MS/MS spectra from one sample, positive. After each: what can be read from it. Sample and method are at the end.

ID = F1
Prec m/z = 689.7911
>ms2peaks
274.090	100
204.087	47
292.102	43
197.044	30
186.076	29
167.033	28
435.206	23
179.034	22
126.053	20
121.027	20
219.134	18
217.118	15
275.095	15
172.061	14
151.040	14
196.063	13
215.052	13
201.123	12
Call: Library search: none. No formula scored well. tR 1.0 min.

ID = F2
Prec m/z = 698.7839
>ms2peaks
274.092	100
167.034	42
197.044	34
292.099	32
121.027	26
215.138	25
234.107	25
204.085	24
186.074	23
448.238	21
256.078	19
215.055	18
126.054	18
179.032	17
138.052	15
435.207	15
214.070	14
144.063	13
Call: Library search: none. No formula scored well. tR 1.0 min.

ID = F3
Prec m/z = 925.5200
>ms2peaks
337.273	100 (C21H37O3+)
338.278	29
155.011	20
184.072	20 (C9H12O4+•)
473.259	17
319.247	14 (C17H35O5+)
339.281	14
217.199	13
599.499	11 (C39H67O4+)
151.144	11
173.128	10
112.079	9
922.012	9
157.097	9
366.144	9
173.022	8
630.500	8
149.138	8
Call: Likely CCCCCC=CCC=CCCCCCCCC(=O)OCC(O)COP(=O)(O)OCC(O)COP(=O)(O)OCC(O)COC(=O)CCCCCCCC=CCC=CCCCCC or a close isomer (C45H82O15P2, [M+H]+). Class: Glycerophospholipids. Confidence 0.76. tR 5.8 min.
Candidates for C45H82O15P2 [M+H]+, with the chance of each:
CCCCCC=CCC=CCCCCCCCC(=O)OCC(O)COP(=O)(O)OCC(O)COP(=O)(O)OCC(O)COC(=O)CCCCCCCC=CCC=CCCCCC (0.47)
CCC=CCC=CCC=CCCCCCCCC(=O)OCC(O)COP(=O)(O)OCC(O)COP(=O)(O)OCC(O)COC(=O)CCCCCCCC=CCCCCCCCC (0.07)
CCC=CCC=CCC=CCCCCCCCC(=O)OCC(O)COP(=O)(O)OCC(O)COP(=O)(O)OCC(O)COC(=O)CCCCCCCCCC=CCCCCCC (0.06)
not listed (0.40)

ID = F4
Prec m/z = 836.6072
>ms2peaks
184.073	100
201.149	20
183.135	18 (C9H20NaO2+)
146.981	15 (C2H5NaO4P+)
127.109	12
654.615	11
107.085	10 (C8H11+)
651.534	9 (C43H71O4+)
186.078	9
834.597	9
185.072	8
836.617	8 (C46H88NNaO8P+ (precursor))
283.098	8
833.539	8
577.520	7
629.567	7
653.513	7
775.499	7
Call: Tentative composition C46H88NNaO8P+. A better scan would help confirm this. Confidence 0.63. tR 6.1 min.

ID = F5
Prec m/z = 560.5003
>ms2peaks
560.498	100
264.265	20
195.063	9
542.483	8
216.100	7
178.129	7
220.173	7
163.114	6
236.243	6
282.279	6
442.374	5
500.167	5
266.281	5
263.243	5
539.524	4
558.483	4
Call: A weak lead: Cer 34:1;O2, C34H67NO3, [M+Na]+. tR 7.0 min.

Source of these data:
Source: Mus musculus
MS platform: impact
This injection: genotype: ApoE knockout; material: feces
Dataset: ApoE-Knockout Mice Hypoxia Antibiotics
Repository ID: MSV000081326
